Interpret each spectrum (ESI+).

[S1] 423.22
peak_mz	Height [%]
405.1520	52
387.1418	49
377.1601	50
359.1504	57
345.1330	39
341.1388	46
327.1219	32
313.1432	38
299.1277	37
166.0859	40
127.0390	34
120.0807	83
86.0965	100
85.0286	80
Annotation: Small ions: 127.0390 C6H7O3+, 120.0807 C8H10N+, 86.0965 C5H12N+, 85.0286 C4H5O2+. Often a marker: 120.0807 (phenylalanine immonium), 86.0965 (leucine or isoleucine immonium); isomers are possible. It comes off at 5.5 min.

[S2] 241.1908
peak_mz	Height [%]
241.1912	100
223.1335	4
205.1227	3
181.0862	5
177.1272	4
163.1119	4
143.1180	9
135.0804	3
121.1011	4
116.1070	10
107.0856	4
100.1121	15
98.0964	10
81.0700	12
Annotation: Small ions: 143.1180 C7H15N2O+, 121.1011 C9H13+, 116.1070 C6H14NO+, 107.0856 C8H11+, 100.1121 C6H14N+, 98.0964 C6H12N+, 81.0700 C6H9+. It comes off at 5.5 min.

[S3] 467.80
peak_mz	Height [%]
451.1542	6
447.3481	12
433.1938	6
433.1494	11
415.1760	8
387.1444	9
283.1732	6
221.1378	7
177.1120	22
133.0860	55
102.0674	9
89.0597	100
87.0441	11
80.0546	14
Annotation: Small ions: 133.0860 C6H13O3+, 89.0597 C4H9O2+, 87.0441 C4H7O2+. Often a marker: 133.0860 (polyethylene glycol unit), 89.0597 (polyethylene glycol unit); isomers are possible. It comes off at 5.5 min.

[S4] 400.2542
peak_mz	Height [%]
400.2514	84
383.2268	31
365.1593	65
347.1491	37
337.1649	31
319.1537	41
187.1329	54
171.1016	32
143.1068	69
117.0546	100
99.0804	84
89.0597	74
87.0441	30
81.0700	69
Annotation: Small ions: 171.1016 C9H15O3+, 143.1068 C8H15O2+, 117.0546 C5H9O3+, 99.0804 C6H11O+, 89.0597 C4H9O2+, 87.0441 C4H7O2+, 81.0700 C6H9+. Often a marker: 89.0597 (polyethylene glycol unit); isomers are possible. It comes off at 5.5 min.

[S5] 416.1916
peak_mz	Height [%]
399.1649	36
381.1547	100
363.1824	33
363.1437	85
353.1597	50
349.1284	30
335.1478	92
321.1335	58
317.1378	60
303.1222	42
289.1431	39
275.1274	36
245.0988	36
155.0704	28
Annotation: Small ions: 155.0704 C8H11O3+. It comes off at 5.6 min.

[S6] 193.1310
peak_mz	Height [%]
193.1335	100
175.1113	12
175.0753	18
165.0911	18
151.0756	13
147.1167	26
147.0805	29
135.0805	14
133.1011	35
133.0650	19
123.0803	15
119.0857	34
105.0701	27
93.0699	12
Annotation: Not annotated. It comes off at 5.7 min.

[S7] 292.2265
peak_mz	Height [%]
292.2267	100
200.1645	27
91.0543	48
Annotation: Small ions: 91.0543 C7H7+. Often a marker: 91.0543 (benzyl or tropylium); isomers are possible. It comes off at 5.7 min.

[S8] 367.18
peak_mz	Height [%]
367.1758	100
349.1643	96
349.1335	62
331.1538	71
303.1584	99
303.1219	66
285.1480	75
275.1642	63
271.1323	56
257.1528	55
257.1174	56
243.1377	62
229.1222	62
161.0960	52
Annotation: Likely calcium adduct ion: CaC18H31O5+. (p = 0.52). It comes off at 5.8 min.

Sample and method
Source given for the study: environmental samples
Acquired on: Q Exactive
Preparation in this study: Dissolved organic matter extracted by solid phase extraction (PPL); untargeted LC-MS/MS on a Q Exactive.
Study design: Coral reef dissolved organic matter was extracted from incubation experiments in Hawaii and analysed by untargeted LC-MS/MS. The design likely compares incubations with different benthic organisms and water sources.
Setting: coral reef incubation experiment
Extract: solid phase extraction PPL
Material: coral reef dissolved organic matter (PPL extract)
Project: Coral reef DOM - REACTOME Hawaii 2017
Repository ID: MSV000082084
